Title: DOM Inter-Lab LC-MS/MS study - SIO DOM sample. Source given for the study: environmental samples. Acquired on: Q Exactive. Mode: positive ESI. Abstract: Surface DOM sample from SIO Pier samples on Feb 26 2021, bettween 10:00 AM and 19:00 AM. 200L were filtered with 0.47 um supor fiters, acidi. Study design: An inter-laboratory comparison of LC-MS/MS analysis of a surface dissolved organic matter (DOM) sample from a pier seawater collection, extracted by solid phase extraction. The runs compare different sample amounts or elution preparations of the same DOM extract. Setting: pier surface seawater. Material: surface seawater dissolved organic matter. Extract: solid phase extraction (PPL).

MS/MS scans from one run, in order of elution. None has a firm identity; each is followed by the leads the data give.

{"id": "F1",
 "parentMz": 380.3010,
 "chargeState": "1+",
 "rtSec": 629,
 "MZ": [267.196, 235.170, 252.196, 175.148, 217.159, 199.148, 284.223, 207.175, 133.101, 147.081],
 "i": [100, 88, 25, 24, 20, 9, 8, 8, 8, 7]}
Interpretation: Tentative composition C19H42NO6+. A better scan would help confirm this. Much of the strong signal is not assigned to this ion.

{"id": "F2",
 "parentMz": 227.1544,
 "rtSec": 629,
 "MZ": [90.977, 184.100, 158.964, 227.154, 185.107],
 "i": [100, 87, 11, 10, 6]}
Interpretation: Likely N-Isopropyl-N-phenyl-p-phenylenediamine, CC(C)Nc1ccc(Nc2ccccc2)cc1 (C15H18N2, [M+H]+). Much of the strong signal is not assigned to this ion.

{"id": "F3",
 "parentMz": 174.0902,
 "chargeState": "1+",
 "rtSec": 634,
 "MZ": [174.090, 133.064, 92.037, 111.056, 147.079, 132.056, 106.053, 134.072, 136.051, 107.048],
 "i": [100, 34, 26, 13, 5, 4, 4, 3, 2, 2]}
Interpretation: Losses from the precursor: HCN to 147.079. Low-mass fragments fit 134.072 C7H8N3+, 132.056 C7H6N3+. Formula: undetermined. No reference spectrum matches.

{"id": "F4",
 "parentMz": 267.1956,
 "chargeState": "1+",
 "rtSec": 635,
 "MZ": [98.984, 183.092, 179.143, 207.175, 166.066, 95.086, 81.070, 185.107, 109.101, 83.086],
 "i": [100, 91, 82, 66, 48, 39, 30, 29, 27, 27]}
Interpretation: The ion is C16H27O3+. Confidence 0.98.
Candidates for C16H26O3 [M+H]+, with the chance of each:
- COC(=O)C=C(C)CCC=C(C)CCC1OC1(C)C 32%
- [(5Z)-10-methyl-6-(2-oxoethyl)undeca-5,9-dien-2-yl] acetate, CC(=O)OC(C)CCC=C(CC=O)CCC=C(C)C 4%
- CCC(C)C1CC=C(CCC2CCCC(=O)O2)OC1 3%
- none of these 61%
Peak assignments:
- 81.070: C6H9+
- 83.086: C6H11+
- 95.086: C7H11+
- 109.101: C8H13+
- 179.143: C12H19O+ (C4H8O2 lost)
- 207.175: C14H23O+ (C2H4O2 lost)

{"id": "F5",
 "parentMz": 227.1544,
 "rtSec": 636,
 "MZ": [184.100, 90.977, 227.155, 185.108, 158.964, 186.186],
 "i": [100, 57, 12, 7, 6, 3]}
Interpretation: Likely N-Isopropyl-N-phenyl-p-phenylenediamine, CC(C)Nc1ccc(Nc2ccccc2)cc1 (C15H18N2, [M+H]+). Likely class: Organonitrogen compounds. Confidence 0.72.
Candidates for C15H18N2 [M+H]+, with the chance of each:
- N-Isopropyl-N-phenyl-p-phenylenediamine, CC(C)Nc1ccc(Nc2ccccc2)cc1 72%
- none of these 28%
Peak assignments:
- 184.100: C12H12N2+•
- 185.108: C12H13N2+ (C3H6 lost)
- 227.155: C15H19N2+ (precursor)

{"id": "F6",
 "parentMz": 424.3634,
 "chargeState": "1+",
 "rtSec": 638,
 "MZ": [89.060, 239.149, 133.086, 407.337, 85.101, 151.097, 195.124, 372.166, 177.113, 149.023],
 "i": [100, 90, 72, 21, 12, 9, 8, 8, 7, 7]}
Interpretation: [M+NH4]+ of C22H46O6; probably Laureth-5, CCCCCCCCCCCCOCCOCCOCCOCCOCCO or a near isomer. Likely class: Organooxygen compounds. Confidence 0.79.
Candidates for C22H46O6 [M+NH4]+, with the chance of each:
- Laureth-5, CCCCCCCCCCCCOCCOCCOCCOCCOCCO 79%
- none of these 21%
Peak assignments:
- 85.101: C6H13+
- 151.097: C6H15O4+
- 195.124: C8H19O5+
- 239.149: C10H23O6+
- 407.337: C22H47O6+ (NH3 lost)

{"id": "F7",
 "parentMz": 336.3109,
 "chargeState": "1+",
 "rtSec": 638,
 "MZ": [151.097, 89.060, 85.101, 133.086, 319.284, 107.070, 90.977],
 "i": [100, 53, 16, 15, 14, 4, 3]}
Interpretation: [M+NH4]+ of C18H38O4; probably Triethylene Glycol Monododecyl Ether, CCCCCCCCCCCCOCCOCCOCCO or a near isomer. Likely class: Organooxygen compounds. Confidence 0.72.
Candidates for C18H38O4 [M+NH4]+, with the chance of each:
- Triethylene Glycol Monododecyl Ether, CCCCCCCCCCCCOCCOCCOCCO 72%
- 2-[2-[2-(10-methylundecoxy)ethoxy]ethoxy]ethanol, CC(C)CCCCCCCCCOCCOCCOCCO 6%
- 2-[2-[2-(3-methylundecoxy)ethoxy]ethoxy]ethanol, CCCCCCCCC(C)CCOCCOCCOCCO 5%
- 2-[2-[2-(9-methylundecoxy)ethoxy]ethoxy]ethanol, CCC(C)CCCCCCCCOCCOCCOCCO 4%
- 2-[2-[2-(5-methylundecoxy)ethoxy]ethoxy]ethanol, CCCCCCC(C)CCCCOCCOCCOCCO 3%
- none of these 10%
Peak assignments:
- 85.101: C6H13+
- 151.097: C6H15O4+
- 319.284: C18H39O4+ (NH3 lost)

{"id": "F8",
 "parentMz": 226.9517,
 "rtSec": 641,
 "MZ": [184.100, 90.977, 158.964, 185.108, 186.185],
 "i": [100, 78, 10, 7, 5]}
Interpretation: Likely salt cluster ion: C3HO4F3Na3+. Confidence 0.95.

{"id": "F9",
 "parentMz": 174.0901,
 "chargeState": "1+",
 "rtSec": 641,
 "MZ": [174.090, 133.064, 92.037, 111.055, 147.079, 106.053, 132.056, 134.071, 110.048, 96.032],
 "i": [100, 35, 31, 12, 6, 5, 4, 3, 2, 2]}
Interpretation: Losses from the precursor: HCN to 147.079. Low-mass fragments fit 134.071 C7H8N3+, 132.056 C7H6N3+. Formula: undetermined. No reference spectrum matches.

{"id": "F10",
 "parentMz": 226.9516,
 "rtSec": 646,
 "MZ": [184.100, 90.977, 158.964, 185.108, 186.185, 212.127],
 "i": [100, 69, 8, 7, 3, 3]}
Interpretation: Likely salt cluster ion: C3HO4F3Na3+. Confidence 0.95.

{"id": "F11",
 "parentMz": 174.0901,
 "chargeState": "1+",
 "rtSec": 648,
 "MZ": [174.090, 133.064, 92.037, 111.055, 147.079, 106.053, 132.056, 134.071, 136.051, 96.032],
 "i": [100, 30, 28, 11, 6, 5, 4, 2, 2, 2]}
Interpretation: Losses from the precursor: HCN to 147.079. Low-mass fragments fit 134.071 C7H8N3+, 132.056 C7H6N3+. Formula: undetermined. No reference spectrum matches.

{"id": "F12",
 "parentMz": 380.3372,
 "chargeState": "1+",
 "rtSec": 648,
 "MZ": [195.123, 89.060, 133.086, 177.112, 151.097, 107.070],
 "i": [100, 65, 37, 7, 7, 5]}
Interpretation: [M+NH4]+ of C20H42O5; a weak lead is 3,6,9,12-Tetraoxatetracosan-1-ol, CCCCCCCCCCCCOCCOCCOCCOCCO or something close to it. Likely class: Organooxygen compounds. Confidence 0.69.
Candidates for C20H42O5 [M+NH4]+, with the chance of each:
- 3,6,9,12-Tetraoxatetracosan-1-ol, CCCCCCCCCCCCOCCOCCOCCOCCO 69%
- 2-[2-[2-(2-dodecan-2-yloxyethoxy)ethoxy]ethoxy]ethanol, CCCCCCCCCCC(C)OCCOCCOCCOCCO 9%
- 2-[2-[2-(2-dodecan-3-yloxyethoxy)ethoxy]ethoxy]ethanol, CCCCCCCCCC(CC)OCCOCCOCCOCCO 6%
- none of these 16%
Peak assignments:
- 107.070: C4H11O3+
- 151.097: C6H15O4+
- 195.123: C8H19O5+

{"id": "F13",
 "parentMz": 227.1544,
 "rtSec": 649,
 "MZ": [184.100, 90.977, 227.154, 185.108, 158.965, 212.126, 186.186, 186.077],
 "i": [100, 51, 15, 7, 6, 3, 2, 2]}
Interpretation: Likely N-Isopropyl-N-phenyl-p-phenylenediamine, CC(C)Nc1ccc(Nc2ccccc2)cc1 (C15H18N2, [M+H]+). Confidence 0.72.
Candidates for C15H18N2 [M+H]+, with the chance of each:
- N-Isopropyl-N-phenyl-p-phenylenediamine, CC(C)Nc1ccc(Nc2ccccc2)cc1 72%
- none of these 28%
Peak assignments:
- 184.100: C12H12N2+•
- 185.108: C12H13N2+ (C3H6 lost)
- 227.154: C15H19N2+ (precursor)

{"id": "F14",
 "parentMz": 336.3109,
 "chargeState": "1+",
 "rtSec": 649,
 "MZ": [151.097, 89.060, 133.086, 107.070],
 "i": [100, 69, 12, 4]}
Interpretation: [M+NH4]+ of C18H38O4; probably Triethylene Glycol Monododecyl Ether, CCCCCCCCCCCCOCCOCCOCCO or a near isomer. Likely class: Organooxygen compounds. Confidence 0.71.
Candidates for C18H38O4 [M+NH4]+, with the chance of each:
- Triethylene Glycol Monododecyl Ether, CCCCCCCCCCCCOCCOCCOCCO 71%
- 2-[2-[2-(10-methylundecoxy)ethoxy]ethoxy]ethanol, CC(C)CCCCCCCCCOCCOCCOCCO 6%
- 2-[2-[2-(3-methylundecoxy)ethoxy]ethoxy]ethanol, CCCCCCCCC(C)CCOCCOCCOCCO 5%
- 2-[2-[2-(9-methylundecoxy)ethoxy]ethoxy]ethanol, CCC(C)CCCCCCCCOCCOCCOCCO 4%
- 2-[2-[2-(5-methylundecoxy)ethoxy]ethoxy]ethanol, CCCCCCC(C)CCCCOCCOCCOCCO 3%
- none of these 11%
Peak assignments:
- 151.097: C6H15O4+

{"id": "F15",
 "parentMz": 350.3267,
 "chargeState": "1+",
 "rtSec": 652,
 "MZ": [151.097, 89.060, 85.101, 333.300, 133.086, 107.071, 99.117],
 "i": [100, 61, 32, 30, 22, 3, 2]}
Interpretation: [M+NH4]+ of C19H40O4; a weak lead is 2-[2-(2-tridecoxyethoxy)ethoxy]ethanol, CCCCCCCCCCCCCOCCOCCOCCO or something close to it. Likely class: Organooxygen compounds. Confidence 0.57.
Candidates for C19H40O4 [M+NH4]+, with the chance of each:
- 2-[2-(2-tridecoxyethoxy)ethoxy]ethanol, CCCCCCCCCCCCCOCCOCCOCCO 57%
- none of these 43%
Peak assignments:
- 85.101: C6H13+
- 151.097: C6H15O4+
- 333.300: C19H41O4+ (NH3 lost)
